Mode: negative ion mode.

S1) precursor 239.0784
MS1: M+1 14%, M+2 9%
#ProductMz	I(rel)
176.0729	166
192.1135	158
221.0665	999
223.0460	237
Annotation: Likely formula C8H16O8 ([M-H]-, ion C8H15O8-). This scan alone may not settle the call. Confidence 0.77. Retention 11.0 min.
Peak formulas, by exact mass: 221.0665: C8H13O7- | 223.0460: C7H11O8-
Candidates for C8H16O8 [M-H]-, with the chance of each: 3,4,5,6,7,8-hexahydroxyoctanoic acid, O=C(O)CC(O)C(O)C(O)C(O)C(O)CO: 5% | cyclooctane-1,2,3,4,5,6,7,8-octol, OC1C(O)C(O)C(O)C(O)C(O)C(O)C1O: 5% | 2,4,5,6,7,8-hexahydroxyoctanoic acid, O=C(O)C(O)CC(O)C(O)C(O)C(O)CO (in silico): 3% | none of these: 87%

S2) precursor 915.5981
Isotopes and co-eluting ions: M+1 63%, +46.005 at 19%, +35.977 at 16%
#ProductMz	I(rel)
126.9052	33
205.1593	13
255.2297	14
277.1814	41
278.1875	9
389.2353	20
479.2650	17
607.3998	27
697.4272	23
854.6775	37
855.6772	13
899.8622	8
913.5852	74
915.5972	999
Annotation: Best ion formula, uncertain: C56H83O10-. This scan alone may not settle the call. Retention 11.0 min.

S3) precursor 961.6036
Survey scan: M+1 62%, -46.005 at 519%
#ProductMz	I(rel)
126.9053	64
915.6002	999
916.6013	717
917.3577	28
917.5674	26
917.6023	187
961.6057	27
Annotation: Best ion formula, uncertain: C50H90O15P-. Confidence 0.59. Retention 11.0 min.
Peak formulas, by exact mass: 915.6002: C49H88O13P- | 916.6013: C49H89O13P-• | 961.6057: precursor

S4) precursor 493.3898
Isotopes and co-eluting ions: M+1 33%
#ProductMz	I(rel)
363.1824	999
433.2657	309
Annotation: Best ion formula, uncertain: C30H53O5-. Another ion of the same compound would help confirm this. Much of the strong signal is not assigned to this ion. Retention 11.0 min.

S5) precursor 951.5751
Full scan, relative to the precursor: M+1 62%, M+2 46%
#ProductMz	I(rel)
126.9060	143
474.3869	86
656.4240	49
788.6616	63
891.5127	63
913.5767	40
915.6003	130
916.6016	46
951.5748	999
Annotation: Best ion formula, uncertain: C56H84ClO10-. Another ion of the same compound would help confirm this. Retention 11.0 min.

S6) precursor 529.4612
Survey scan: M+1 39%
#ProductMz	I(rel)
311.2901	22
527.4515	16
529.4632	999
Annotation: Best ion formula, uncertain: C35H61O3-. This scan alone may not settle the call. Retention 11.0 min.

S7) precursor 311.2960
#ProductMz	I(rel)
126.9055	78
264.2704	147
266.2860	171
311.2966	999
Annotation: Composition C20H39O2-; not identified further. This scan alone may not settle the call. Retention 11.0 min.

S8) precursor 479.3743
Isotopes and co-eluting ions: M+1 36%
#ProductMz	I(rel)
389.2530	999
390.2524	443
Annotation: Best ion formula, uncertain: C29H51O5-. This scan alone may not settle the call. Much of the strong signal is not assigned to this ion. Retention 11.0 min.

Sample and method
Organism or sample type: Asparagopsis taxiformis
Instrument: Bruker timsTOF
Preparation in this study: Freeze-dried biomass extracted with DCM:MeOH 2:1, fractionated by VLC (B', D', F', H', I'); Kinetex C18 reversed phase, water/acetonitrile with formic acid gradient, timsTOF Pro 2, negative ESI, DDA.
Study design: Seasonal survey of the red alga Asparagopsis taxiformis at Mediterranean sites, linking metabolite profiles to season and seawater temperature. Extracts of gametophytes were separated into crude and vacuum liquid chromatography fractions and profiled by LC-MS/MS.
Sample: sampling year: 2022; material: gametophyte thalli; time: Fall; extract: crude extract
Title: Seasonal Signatures in Asparagopsis taxiformis (Rhodophyta) Holobiont: Linking Epiphytic Microbial Communities, Metabolite Profiles, and Bioactivity
